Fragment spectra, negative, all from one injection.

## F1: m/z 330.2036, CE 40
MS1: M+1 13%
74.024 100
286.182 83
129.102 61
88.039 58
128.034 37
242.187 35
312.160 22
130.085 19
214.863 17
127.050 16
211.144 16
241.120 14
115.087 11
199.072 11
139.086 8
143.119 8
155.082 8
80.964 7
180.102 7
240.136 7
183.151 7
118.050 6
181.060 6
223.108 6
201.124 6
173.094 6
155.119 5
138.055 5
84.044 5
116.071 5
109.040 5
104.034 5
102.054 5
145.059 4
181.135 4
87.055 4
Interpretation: Small ions: 143.119 C7H15N2O-, 128.034 C5H6NO3-, 118.050 C4H8NO3-, 115.087 C5H11N2O-, 88.039 C3H6NO2-, 74.024 C2H4NO2-. No formula scored well. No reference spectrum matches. It comes off at 2.5 min.

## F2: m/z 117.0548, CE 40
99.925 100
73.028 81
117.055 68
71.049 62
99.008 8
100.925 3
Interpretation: Composition C5H9O3-; not identified further. This scan alone may not settle the call. Confidence 0.97. The spectrum may be mixed. It comes off at 2.5 min.
Peak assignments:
- 117.055: precursor
- 73.028: C3H5O2- loss of C2H4O
- 71.049: C4H7O- loss of CH2O2

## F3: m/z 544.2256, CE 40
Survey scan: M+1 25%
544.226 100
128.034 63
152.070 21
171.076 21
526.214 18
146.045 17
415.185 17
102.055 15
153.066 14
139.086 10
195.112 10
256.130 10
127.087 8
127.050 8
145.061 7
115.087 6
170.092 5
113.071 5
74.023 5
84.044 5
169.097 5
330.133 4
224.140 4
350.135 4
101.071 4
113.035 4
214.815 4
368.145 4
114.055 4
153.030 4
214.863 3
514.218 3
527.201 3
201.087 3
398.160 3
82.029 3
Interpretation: Neutral losses: H2O to 526.214. Small ions: 128.034 C5H6NO3-, 115.087 C5H11N2O-, 114.055 C5H8NO2-, 113.071 C5H9N2O-, 102.055 C4H8NO2-, 101.071 C4H9N2O-, 84.044 C4H6NO-, 74.023 C2H4NO2-. Candidate ion formulas, none certain: C22H34N5O11- (score 0.26, explains 100%); C27H34N3O9- (score 0.21, explains 100%); C31H34N3O4S- (score 0.10, explains 100%). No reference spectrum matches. It comes off at 2.5 min.

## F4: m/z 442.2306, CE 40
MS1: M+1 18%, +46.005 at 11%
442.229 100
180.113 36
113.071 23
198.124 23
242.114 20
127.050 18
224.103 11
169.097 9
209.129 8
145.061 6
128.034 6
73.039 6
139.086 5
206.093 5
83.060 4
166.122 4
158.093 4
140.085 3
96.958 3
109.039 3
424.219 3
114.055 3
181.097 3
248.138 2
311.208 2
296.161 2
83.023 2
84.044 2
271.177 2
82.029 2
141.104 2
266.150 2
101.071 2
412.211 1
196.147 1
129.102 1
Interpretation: Small ions: 128.034 C5H6NO3-, 113.071 C5H9N2O-, 83.023 C3H3N2O-, 82.029 C4H4NO-, 73.039 C2H5N2O-. Candidate ion formulas, none certain: C19H32N5O7- (score 0.39, explains 94%); C24H32N3O5- (score 0.11, explains 94%). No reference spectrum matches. It comes off at 2.5 min.

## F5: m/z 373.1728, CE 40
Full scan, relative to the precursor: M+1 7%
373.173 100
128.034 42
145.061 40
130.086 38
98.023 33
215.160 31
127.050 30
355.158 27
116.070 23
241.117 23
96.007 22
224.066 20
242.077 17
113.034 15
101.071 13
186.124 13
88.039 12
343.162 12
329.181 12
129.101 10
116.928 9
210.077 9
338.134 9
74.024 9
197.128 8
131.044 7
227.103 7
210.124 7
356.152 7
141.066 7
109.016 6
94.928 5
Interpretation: Neutral losses: H2O to 355.158, CH2O to 343.162, H2O + NH3 to 338.134, CO2 to 329.181. Small ions: 128.034 C5H6NO3-, 116.070 C5H10NO2-, 101.071 C4H9N2O-, 88.039 C3H6NO2-, 74.024 C2H4NO2-. Candidate ion formulas, none certain: C15H25N4O7- (score 0.35, explains 91%); C16H21N8O3- (score 0.24, explains 97%). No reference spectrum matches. It comes off at 2.5 min.

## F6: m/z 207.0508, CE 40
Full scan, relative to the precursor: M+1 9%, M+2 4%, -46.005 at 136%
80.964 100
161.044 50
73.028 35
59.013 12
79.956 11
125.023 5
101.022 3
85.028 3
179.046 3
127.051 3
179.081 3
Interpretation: Composition C7H11O7-; not identified further. It comes off at 2.5 min.

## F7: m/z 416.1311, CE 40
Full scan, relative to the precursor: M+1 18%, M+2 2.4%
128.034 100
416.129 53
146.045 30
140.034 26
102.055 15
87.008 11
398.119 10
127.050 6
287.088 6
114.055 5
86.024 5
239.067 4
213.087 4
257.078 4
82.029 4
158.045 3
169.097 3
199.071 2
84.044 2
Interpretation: C16H22N3O10-; most likely C16H23N3O10 as [M-H]-. No structure assigned. Confidence 0.85. It comes off at 2.5 min.
Peak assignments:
- 416.129: precursor
- 398.119: C16H20N3O9- loss of H2O
- 146.045: C5H8NO4-
- 140.034: C6H6NO3-
- 128.034: C5H6NO3-
- 127.050: C5H7N2O2-
- 114.055: C5H8NO2-
- 102.055: C4H8NO2-
- 87.008: C3H3O3-
- 86.024: C3H4NO2-

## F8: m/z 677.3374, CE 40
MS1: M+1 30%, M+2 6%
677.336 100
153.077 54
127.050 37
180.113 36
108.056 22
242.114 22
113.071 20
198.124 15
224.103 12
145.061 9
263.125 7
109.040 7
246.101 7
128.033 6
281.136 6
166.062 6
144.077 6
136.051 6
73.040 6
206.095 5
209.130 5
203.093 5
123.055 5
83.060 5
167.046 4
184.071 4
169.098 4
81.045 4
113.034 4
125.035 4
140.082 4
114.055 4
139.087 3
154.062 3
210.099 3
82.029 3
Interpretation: Small ions: 114.055 C5H8NO2-, 113.071 C5H9N2O-, 73.040 C2H5N2O-. No formula scored well. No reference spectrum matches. It comes off at 2.5 min.

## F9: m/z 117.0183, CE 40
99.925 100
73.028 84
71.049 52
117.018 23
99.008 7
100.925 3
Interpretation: [M-H]- of C4H6O4; best candidate, uncertain: Succinic acid, O=C(O)CCC(=O)O. The spectrum may be mixed. It comes off at 2.5 min.

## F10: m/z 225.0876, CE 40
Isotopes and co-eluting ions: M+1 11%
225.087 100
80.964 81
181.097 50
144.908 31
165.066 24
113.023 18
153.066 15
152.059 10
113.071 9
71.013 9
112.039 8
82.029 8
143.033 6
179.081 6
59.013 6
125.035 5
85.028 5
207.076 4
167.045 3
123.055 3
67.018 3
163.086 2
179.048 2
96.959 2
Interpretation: Composition C10H13N2O4-; not identified further. Class: Carboxylic acids and derivatives. Confidence 0.94. It comes off at 2.6 min.
Peak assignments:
- 225.087: precursor
- 207.076: C10H11N2O3- loss of H2O
- 181.097: C9H13N2O2- loss of CO2
- 179.081: C9H11N2O2- loss of CH2O2
- 167.045: C7H7N2O3- loss of C3H6O
- 165.066: C8H9N2O2- loss of C2H4O2
- 153.066: C7H9N2O2- loss of C3H4O2
- 143.033: C6H7O4- loss of C4H6N2
- 125.035: C5H5N2O2-
- 113.071: C5H9N2O-
- 113.023: C5H5O3-
- 112.039: C5H6NO2-
- 85.028: C4H5O2-
- 82.029: C4H4NO-
- 71.013: C3H3O2-
- 59.013: C2H3O2-

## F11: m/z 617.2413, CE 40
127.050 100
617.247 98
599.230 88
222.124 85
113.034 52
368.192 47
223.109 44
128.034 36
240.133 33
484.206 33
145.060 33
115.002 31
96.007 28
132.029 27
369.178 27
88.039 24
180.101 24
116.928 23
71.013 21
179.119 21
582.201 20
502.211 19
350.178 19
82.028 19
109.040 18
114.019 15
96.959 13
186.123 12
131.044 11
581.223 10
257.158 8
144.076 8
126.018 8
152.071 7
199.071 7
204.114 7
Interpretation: Neutral losses: H2O to 599.230, H2O + NH3 to 582.201. Small ions: 144.076 C5H10N3O2-, 126.018 C5H4NO3-, 115.002 C4H3O4-, 114.019 C4H4NO3-, 113.034 C4H5N2O2-, 88.039 C3H6NO2-, 71.013 C3H3O2-. No formula scored well. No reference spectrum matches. It comes off at 2.6 min.

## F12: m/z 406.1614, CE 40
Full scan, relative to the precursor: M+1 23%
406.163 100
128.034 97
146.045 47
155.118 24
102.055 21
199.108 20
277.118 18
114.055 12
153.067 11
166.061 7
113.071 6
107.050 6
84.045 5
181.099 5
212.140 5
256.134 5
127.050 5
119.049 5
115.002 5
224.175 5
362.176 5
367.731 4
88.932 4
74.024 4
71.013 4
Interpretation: Neutral losses: C5H7NO3 to 277.118. Candidate ion formulas, none certain: C19H24N3O7- (score 0.63, explains 97%). The first would be C19H25N3O7 as [M-H]-. Under C19H24N3O7-: assigned ions: 277.118 C14H17N2O4-, 256.134 C16H18NO2-, 212.140 C10H18N3O2-, 199.108 C9H15N2O3-, 181.099 C14H13-, 166.061 C7H8N3O2-, 155.118 C8H15N2O-, 153.067 C7H9N2O2-, 146.045 C5H8NO4-, 128.034 C5H6NO3-, 127.050 C5H7N2O2-, 119.049 C8H7O-, 115.002 C4H3O4-, 114.055 C5H8NO2-, 113.071 C5H9N2O-, 107.050 C7H7O-, 102.055 C4H8NO2-, 84.045 C4H6NO-, 74.024 C2H4NO2-. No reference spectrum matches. It comes off at 2.6 min.

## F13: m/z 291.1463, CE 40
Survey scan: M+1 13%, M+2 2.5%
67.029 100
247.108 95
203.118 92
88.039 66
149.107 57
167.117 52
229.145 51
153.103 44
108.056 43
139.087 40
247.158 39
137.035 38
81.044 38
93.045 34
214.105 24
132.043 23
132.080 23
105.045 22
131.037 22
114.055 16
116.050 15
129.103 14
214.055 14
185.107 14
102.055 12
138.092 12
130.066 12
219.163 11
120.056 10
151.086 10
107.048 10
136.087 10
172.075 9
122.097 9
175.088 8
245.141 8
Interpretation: Candidate ion formulas, none certain: C14H19N4O3- (score 0.87, explains 95%). Under C14H19N4O3-: main product ions: 247.108 C13H15N2O3-, 245.141 C13H17N4O-, 229.145 C13H17N4-, 203.118 C12H15N2O-, 185.107 C12H13N2-, 175.088 C10H11N2O-, 172.075 C11H10NO-, 167.117 C9H15N2O-, 153.103 C8H13N2O-, 151.086 C8H11N2O-, 149.107 C9H13N2-, 139.087 C7H11N2O-, 138.092 C8H12NO-, 137.035 C6H5N2O2-, 136.087 C7H10N3-, 132.080 C9H10N-, 130.066 C9H8N-, 129.103 C6H13N2O-, 122.097 C8H12N-, 120.056 C6H6N3-, 116.050 C8H6N-, 114.055 C5H8NO2-, 108.056 C5H6N3-, 105.045 C6H5N2-, 102.055 C4H8NO2-, 93.045 C5H5N2-, 88.039 C3H6NO2-, 81.044 C4H5N2-, 67.029 C3H3N2-. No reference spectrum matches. It comes off at 2.6 min.

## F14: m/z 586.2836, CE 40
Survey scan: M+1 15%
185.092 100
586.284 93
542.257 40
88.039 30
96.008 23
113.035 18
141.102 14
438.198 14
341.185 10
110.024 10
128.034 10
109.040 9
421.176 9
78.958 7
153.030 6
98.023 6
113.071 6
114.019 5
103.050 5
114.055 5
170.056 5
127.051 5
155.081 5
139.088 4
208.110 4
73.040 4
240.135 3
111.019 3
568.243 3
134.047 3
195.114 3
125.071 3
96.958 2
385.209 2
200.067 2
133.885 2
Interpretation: Small ions: 114.019 C4H4NO3-, 113.071 C5H9N2O-, 110.024 C5H4NO2-, 96.008 C4H2NO2-, 88.039 C3H6NO2-. No formula scored well. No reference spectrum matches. It comes off at 2.6 min.

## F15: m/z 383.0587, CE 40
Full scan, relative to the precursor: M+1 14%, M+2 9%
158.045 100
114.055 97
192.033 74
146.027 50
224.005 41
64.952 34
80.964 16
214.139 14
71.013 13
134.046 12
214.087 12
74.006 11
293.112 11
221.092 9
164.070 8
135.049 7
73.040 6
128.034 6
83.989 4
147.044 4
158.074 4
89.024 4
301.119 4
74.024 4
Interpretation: Ion formula probably C12H19N2O8S2-. Class: Carboxylic acids and derivatives. Confidence 0.83. It comes off at 2.6 min.
Peak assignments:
- 224.005: C6H10NO4S2-
- 221.092: C11H13N2O3-
- 214.087: C10H16NO2S-
- 192.033: C6H10NO4S-
- 164.070: C9H10NO2-
- 158.045: C6H8NO4-
- 147.044: C9H7O2-
- 146.027: C5H8NO2S-
- 135.049: C5H11O2S-
- 128.034: C5H6NO3-
- 114.055: C5H8NO2-
- 83.989: C3H2NS-
- 80.964: HO3S-
- 74.006: C2H4NS-
- 73.040: C2H5N2O-
- 71.013: C3H3O2-
- 64.952: HS2-

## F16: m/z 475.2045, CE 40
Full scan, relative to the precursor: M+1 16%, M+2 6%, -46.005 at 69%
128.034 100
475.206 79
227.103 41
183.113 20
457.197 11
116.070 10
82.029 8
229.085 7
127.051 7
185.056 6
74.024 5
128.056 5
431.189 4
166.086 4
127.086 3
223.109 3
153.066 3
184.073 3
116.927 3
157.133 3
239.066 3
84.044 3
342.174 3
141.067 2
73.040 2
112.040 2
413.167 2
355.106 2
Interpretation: Small ions: 128.034 C5H6NO3-, 116.070 C5H10NO2-, 74.024 C2H4NO2-. Candidate ion formulas, none certain: C19H31N4O10- (score 0.36, explains 88%); C24H31N2O8- (score 0.12, explains 93%). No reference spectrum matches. It comes off at 2.6 min.
